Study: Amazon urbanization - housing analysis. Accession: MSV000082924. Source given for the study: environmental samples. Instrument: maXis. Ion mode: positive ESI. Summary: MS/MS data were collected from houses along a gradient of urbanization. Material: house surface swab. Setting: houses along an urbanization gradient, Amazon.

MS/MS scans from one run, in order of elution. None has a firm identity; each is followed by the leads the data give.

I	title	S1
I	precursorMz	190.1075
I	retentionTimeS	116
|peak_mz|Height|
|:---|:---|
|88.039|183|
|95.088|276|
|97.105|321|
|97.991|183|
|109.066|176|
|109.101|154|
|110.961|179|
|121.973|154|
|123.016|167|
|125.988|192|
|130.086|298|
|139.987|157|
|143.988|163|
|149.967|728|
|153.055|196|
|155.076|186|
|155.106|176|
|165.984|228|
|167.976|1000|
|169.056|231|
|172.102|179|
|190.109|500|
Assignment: Ion formula probably C8H16NO4+. Much of the strong signal is not assigned to this ion.

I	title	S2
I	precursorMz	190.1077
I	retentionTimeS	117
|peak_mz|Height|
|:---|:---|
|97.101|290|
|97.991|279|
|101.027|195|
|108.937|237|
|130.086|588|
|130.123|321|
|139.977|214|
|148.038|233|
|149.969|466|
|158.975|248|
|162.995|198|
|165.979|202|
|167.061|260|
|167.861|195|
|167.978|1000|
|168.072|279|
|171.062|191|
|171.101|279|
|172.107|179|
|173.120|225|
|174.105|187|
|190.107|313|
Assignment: Ion formula probably C8H16NO4+. The call may need more than this one scan. Much of the strong signal is not assigned to this ion.

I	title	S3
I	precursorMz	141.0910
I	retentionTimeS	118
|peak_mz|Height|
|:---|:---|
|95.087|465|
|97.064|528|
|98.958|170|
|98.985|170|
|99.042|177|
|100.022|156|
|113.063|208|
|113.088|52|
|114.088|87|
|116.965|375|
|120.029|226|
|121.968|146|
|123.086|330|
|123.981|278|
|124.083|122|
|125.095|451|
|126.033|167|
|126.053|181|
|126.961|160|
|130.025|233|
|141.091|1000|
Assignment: Ion formula probably C8H13O2+.

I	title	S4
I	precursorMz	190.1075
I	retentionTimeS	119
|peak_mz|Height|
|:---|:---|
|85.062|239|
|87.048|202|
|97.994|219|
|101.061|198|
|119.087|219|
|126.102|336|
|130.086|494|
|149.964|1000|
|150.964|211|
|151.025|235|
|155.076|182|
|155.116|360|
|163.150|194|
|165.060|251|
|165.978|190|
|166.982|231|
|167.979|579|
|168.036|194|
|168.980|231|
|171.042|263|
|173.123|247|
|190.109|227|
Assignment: Ion formula probably C8H16NO4+. Much of the strong signal is not assigned to this ion.

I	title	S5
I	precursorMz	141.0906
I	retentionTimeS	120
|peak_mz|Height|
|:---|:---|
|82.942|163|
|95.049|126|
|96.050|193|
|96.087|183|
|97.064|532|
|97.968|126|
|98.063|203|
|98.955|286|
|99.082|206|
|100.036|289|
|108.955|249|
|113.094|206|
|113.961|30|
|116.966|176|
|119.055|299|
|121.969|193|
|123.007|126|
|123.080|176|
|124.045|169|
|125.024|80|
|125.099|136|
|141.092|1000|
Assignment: Ion formula probably C8H13O2+.

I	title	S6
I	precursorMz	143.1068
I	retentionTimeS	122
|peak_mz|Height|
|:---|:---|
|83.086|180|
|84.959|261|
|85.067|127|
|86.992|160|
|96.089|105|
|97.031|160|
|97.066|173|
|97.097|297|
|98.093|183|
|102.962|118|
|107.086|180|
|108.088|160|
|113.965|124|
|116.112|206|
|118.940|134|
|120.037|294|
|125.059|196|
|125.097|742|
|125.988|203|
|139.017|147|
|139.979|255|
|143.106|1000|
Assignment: The ion is C8H15O2+. Much of the strong signal is not assigned to this ion.

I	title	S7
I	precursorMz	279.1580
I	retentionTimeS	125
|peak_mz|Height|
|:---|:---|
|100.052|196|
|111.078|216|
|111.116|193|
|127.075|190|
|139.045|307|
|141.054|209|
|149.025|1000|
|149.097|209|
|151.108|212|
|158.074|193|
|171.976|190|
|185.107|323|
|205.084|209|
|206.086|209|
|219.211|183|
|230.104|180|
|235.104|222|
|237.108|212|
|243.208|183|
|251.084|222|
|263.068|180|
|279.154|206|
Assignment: Ion formula probably C16H23O4+. Much of the strong signal is not assigned to this ion.

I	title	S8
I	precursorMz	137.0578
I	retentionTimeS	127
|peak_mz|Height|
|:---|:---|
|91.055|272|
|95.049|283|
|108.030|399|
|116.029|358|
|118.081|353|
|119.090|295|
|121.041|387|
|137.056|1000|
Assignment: The ion is C6H10NaO2+. Another ion of the same compound would help confirm this.

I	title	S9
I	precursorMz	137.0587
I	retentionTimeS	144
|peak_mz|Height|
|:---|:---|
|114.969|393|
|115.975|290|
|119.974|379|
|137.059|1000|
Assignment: Ion formula probably C8H9O2+. Possibly formed in the source.

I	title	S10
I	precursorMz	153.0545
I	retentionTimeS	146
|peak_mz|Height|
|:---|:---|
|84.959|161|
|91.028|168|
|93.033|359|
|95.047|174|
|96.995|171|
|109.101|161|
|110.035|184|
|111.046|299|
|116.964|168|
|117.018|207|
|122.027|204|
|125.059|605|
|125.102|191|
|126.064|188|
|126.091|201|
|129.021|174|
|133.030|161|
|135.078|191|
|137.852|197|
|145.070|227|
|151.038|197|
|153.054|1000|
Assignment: The ion is C8H9O3+. Much of the strong signal is not assigned to this ion.

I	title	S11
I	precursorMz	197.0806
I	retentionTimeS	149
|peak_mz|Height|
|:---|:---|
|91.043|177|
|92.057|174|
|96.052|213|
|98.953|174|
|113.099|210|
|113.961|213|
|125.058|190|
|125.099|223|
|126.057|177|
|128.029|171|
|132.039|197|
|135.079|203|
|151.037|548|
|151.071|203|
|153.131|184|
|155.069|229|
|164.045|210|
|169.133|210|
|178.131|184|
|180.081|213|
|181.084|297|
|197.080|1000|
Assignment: Ion formula probably C10H13O4+. Much of the strong signal is not assigned to this ion.

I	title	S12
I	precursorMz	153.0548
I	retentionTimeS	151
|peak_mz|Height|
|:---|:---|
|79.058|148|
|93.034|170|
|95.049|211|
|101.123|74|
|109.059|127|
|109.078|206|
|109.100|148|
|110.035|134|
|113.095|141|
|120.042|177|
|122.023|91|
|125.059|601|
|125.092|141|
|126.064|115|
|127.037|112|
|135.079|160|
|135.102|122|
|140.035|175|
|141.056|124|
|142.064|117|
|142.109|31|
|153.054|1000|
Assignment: Ion formula probably C8H9O3+.

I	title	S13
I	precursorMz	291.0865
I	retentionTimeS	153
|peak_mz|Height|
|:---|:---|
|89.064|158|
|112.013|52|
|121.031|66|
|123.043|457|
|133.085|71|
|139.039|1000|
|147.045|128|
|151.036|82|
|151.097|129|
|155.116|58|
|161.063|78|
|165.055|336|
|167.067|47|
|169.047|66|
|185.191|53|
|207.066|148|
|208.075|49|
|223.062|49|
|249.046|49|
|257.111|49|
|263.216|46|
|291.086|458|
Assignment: [M+H]+ of C15H14O6, probably epicatechin, Oc1cc(O)c2c(c1)OC(c1ccc(O)c(O)c1)C(O)C2.
Peak assignments: m/z 123.043 C7H7O2+ (C8H8O4 lost); m/z 139.039 C7H7O3+ (C8H8O3 lost); m/z 147.045 C9H7O2+ (C6H8O4 lost); m/z 165.055 C9H9O3+ (C6H6O3 lost); m/z 207.066 C11H11O4+ (C4H4O2 lost); m/z 291.086 C15H15O6+ precursor
Chance of each structure for C15H14O6 [M+H]+: epicatechin, Oc1cc(O)c2c(c1)OC(c1ccc(O)c(O)c1)C(O)C2: 0.78; not listed: 0.22

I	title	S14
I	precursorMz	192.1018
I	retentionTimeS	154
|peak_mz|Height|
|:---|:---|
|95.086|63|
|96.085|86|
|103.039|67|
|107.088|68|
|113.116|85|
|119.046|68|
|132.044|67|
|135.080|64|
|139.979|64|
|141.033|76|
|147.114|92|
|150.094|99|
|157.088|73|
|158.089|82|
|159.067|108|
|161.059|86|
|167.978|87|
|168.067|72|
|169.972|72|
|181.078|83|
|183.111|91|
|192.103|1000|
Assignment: Ion formula probably C11H14NO2+.

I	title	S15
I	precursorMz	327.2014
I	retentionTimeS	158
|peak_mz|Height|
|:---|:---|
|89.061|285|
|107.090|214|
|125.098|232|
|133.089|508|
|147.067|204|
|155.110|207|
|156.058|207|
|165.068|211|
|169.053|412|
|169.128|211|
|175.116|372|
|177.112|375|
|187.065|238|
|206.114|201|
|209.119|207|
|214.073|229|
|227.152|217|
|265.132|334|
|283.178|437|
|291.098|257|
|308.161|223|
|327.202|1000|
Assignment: Ion formula probably C14H31O8+. Much of the strong signal is not assigned to this ion.

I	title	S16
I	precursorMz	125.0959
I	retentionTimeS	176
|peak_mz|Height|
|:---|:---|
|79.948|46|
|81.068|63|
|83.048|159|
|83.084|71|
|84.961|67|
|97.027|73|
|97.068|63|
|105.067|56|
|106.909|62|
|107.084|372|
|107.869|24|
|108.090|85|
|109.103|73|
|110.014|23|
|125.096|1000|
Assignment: The ion is C8H13O+.

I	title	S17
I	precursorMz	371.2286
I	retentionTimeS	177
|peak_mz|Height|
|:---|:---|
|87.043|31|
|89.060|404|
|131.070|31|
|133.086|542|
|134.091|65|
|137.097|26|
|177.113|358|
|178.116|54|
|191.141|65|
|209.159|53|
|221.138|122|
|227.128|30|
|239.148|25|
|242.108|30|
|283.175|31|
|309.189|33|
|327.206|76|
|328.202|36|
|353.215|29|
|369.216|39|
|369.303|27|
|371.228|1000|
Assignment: [M+H]+ of C16H34O9, probably Octaethylene glycol, OCCOCCOCCOCCOCCOCCOCCOCCO. Likely class: Organooxygen compounds.
Peak assignments: m/z 89.060 C4H9O2+ from *CCOCCO; m/z 131.070 C6H11O3+; m/z 133.086 C6H13O3+ from *CCOCCOCCO; m/z 137.097 C9H13O+; m/z 177.113 C8H17O4+ from *CCOCCOCCOCCO; m/z 221.138 C10H21O5+ from *CCOCCOCCOCCOCCO; m/z 239.148 C10H23O6+ from *OCCOCCOCCOCCOCCO; m/z 283.175 C12H27O7+ from *OCCOCCOCCOCCOCCOCCO; m/z 309.189 C14H29O7+ from *CCOCCOCCOCCOCCOCCOCCO; m/z 353.215 C16H33O8+ (H2O lost); m/z 371.228 C16H35O9+ precursor
Chance of each structure for C16H34O9 [M+H]+: Octaethylene glycol, OCCOCCOCCOCCOCCOCCOCCOCCO: 0.82; not listed: 0.18

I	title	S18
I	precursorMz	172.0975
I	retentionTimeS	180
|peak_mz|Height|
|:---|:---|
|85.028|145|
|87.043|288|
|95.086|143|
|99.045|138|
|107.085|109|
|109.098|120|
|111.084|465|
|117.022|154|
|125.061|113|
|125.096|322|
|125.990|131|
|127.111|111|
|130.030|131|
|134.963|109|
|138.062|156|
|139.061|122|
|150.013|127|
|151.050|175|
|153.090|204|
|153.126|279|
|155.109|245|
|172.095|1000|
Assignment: Ion formula probably C8H14NO3+. Much of the strong signal is not assigned to this ion.

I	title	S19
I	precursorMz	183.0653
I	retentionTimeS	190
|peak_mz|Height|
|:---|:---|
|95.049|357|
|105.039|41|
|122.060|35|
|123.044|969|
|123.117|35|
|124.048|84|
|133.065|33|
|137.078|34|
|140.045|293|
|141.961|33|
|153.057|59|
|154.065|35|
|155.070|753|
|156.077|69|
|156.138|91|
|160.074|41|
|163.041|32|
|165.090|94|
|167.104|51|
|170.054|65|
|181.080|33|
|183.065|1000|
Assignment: The ion is C9H11O4+. A better scan would help confirm this.
Peak assignments: m/z 95.049 C6H7O+ (C3H4O3 lost); m/z 123.044 C7H7O2+ (C2H4O2 lost); m/z 155.070 C8H11O3+ (CO lost); m/z 183.065 C9H11O4+ precursor
Chance of each structure for C9H10O4 [M+H]+: Syringaldehyde, COc1cc(C=O)cc(OC)c1O: 0.29; 2-hydroxy-4,6-dimethoxybenzaldehyde, COc1cc(O)c(C=O)c(OC)c1: 0.08; 2-hydroxy-3,4-dimethoxybenzaldehyde, COc1ccc(C=O)c(O)c1OC: 0.07; not listed: 0.56

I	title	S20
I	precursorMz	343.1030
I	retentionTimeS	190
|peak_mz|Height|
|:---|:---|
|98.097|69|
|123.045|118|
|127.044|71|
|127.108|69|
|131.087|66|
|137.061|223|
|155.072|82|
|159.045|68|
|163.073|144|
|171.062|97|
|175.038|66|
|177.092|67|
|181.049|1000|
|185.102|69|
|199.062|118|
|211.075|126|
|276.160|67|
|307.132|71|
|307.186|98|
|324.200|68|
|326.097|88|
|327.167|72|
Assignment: Ion formula probably C15H19O9+.
Peak assignments: m/z 123.045 C7H7O2+; m/z 159.045 C10H7O2+ (C5H12O7 lost); m/z 175.038 C10H7O3+ (C5H12O6 lost); m/z 177.092 C11H13O2+ (C4H6O7 lost); m/z 181.049 C9H9O4+ (C6H10O5 lost); m/z 211.075 C14H11O2+ (CH8O7 lost)

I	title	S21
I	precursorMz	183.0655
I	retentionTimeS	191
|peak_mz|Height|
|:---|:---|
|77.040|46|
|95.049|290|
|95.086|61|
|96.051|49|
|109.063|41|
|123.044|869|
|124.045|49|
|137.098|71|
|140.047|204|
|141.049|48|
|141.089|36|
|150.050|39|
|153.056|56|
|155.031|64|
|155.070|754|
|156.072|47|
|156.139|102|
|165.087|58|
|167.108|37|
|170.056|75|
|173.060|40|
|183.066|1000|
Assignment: Tentatively Syringaldehyde, COc1cc(C=O)cc(OC)c1O (C9H10O4, [M+H]+).
Peak assignments: m/z 95.049 C6H7O+ (C3H4O3 lost); m/z 95.086 C7H11+ (C2O4 lost); m/z 123.044 C7H7O2+ (C2H4O2 lost); m/z 140.047 C7H8O3+•; m/z 153.056 C8H9O3+ (CH2O lost); m/z 155.070 C8H11O3+ (CO lost); m/z 183.066 C9H11O4+ precursor
Chance of each structure for C9H10O4 [M+H]+: Syringaldehyde, COc1cc(C=O)cc(OC)c1O: 0.68; not listed: 0.32

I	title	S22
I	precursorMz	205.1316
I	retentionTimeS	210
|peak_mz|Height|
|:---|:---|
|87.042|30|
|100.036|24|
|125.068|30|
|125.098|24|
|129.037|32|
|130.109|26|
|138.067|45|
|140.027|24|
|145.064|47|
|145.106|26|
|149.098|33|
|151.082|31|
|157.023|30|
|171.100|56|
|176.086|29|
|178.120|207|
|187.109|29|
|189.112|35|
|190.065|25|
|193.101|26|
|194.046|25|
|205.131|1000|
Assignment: The ion is C10H18N2NaO+. Another ion of the same compound would help confirm this.
